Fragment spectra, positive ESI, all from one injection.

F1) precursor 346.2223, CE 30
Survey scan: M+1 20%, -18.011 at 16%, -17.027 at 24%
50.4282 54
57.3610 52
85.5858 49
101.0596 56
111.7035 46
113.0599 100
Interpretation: The ion is C17H32NO6+. This scan alone may not settle the call. Some main peaks are unassigned, so the spectrum may be mixed. It comes off at 2.1 min.

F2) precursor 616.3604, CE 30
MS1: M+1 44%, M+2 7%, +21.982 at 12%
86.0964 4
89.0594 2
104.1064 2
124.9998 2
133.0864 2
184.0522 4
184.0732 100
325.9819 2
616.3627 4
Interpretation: Ranked ion formulas (unconfirmed): C31H55NO9P+ (87% of fragment height). If right, neutral C31H54NO9P, [M+H]+. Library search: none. It comes off at 2.1 min.

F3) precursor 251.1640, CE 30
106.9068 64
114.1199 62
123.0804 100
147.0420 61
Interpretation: Ion formula probably C15H23O3+. Some main peaks are unassigned, so the spectrum may be mixed. The spectrum may be mixed. It comes off at 2.1 min.

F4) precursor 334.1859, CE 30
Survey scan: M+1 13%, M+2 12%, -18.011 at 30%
97.0648 38 C6H9O+
99.0060 7
99.0438 14 C5H7O2+
101.0597 12 C5H9O2+
102.9052 7
111.0438 9 C6H7O2+
111.0805 12 C7H11O+
113.0600 18 C6H9O2+
115.0756 14 C6H11O2+
120.0574 100 C8H8O+•
123.0814 12
123.1169 15 C9H15+
125.0605 8
137.0947 9
169.0860 9 C9H13O3+
299.7779 10
Interpretation: Ion formula probably C15H28NO7+. This scan alone may not settle the call. (p = 0.88). It comes off at 2.1 min.

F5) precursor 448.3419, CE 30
55.8972 10
67.0540 12 C5H7+
77.0800 12
79.0544 13 C6H7+
85.0283 57 C4H5O2+
88.1121 36 C5H14N+
95.0853 23 C7H11+
123.1175 15 C9H15+
142.9953 12
247.7430 10
448.3439 100 precursor
Interpretation: Ion formula probably C27H46NO4+. (p = 0.80) The spectrum may be mixed. It comes off at 2.1 min.

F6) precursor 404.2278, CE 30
59.8549 74
97.0645 100 C6H9O+
99.0442 91 C5H7O2+
123.0806 89 C8H11O+
Interpretation: Ion formula probably C19H34NO8+. (p = 0.64) The spectrum may be mixed. It comes off at 2.1 min.
Ranked candidates for C19H30O8 [M+NH4]+: 0.18 C=CC(=O)OCCOC(=O)CCCCCOC(=O)CCCCCOC(C)=O; 0.82 none of these

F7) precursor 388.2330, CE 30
88.1121 100 C5H14N+
97.0643 34 C6H9O+
204.9086 29
311.1675 37
Interpretation: Ion formula probably C19H34NO7+. This ion alone may not settle the call. (p = 0.78) The spectrum may be mixed. It comes off at 2.1 min.

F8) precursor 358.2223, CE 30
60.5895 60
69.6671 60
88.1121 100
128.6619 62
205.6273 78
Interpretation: Ion formula probably C18H32NO6+. This ion alone may not settle the call. Some main peaks are unassigned, so the spectrum may be mixed. The spectrum may be mixed. It comes off at 2.1 min.

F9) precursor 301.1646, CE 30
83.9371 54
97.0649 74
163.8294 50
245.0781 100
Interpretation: Ion formula probably C15H25O6+. This scan alone may not settle the call. The spectrum may be mixed. It comes off at 2.1 min.

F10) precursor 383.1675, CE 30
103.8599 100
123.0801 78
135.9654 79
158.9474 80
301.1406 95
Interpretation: Ion formula probably C17H28NaO8+. This ion alone may not settle the call. The spectrum may be mixed. It comes off at 2.1 min.

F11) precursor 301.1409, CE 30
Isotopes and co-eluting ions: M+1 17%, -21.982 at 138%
81.9676 1
97.0645 1 C6H9O+
99.0439 1 C5H7O2+
109.1007 1 C8H13+
156.1371 1
166.1674 1
223.1113 1 C16H15O+ loss of H7NaO3
231.1366 1 C15H19O2+ loss of CH3NaO2
245.0795 2
301.1408 100 precursor
Interpretation: Ion formula probably C16H22NaO4+. (p = 0.58). It comes off at 2.1 min.
Ranked candidates for C16H22O4 [M+Na]+: 0.30 Dibutyl phthalate, CCCCOC(=O)c1ccccc1C(=O)OCCCC; 0.70 none of these

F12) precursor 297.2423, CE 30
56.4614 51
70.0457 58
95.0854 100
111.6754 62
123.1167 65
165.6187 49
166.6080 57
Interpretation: The ion is C18H33O3+. Some main peaks are unassigned, so the spectrum may be mixed. The spectrum may be mixed. It comes off at 2.1 min.

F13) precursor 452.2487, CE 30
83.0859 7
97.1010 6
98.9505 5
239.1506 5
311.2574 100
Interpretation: Ranked ion formulas (unconfirmed): C20H38NO10+ (76% of fragment height). If C20H38NO10+: fragments: 311.2574 C19H35O3+, 97.1010 C7H13+, 83.0859 C6H11+. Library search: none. The spectrum may be mixed. It comes off at 2.1 min.

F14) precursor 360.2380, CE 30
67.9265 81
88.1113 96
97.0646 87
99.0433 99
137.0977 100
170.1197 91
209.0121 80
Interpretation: Ion formula probably C18H34NO6+. This scan alone may not settle the call. Some main peaks are unassigned, so the spectrum may be mixed. The spectrum may be mixed. It comes off at 2.1 min.

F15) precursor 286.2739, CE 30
51.8285 17
55.1745 19
72.1577 18
126.8848 19
150.1276 20 C10H16N+
253.6423 18
268.2625 100 C17H34NO+ loss of H2O
Interpretation: The ion is C17H36NO2+. (p = 0.98) The spectrum may be mixed. It comes off at 2.1 min.

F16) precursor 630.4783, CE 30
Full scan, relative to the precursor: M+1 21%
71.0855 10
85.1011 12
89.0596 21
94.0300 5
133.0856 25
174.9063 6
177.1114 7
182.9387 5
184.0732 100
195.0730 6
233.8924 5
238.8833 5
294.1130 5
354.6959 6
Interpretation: Fragments with one fitting formula: 133.0856 C6H13O3+, 89.0596 C4H9O2+, 85.1011 C6H13+, 71.0855 C5H11+. No formula scored well. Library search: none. It comes off at 2.1 min.

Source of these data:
Source: Caenorhabditis elegans
Mass spectrometer: Thermo Orbitrap ID-X Tribrid
Method: positive mode lipidomics, C18
Time: day 1 adult
Medium: NGM plates with OP50, 51 mM NaCl
Genotype: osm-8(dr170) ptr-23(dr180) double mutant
Material: whole worms (day 1 adults)
Run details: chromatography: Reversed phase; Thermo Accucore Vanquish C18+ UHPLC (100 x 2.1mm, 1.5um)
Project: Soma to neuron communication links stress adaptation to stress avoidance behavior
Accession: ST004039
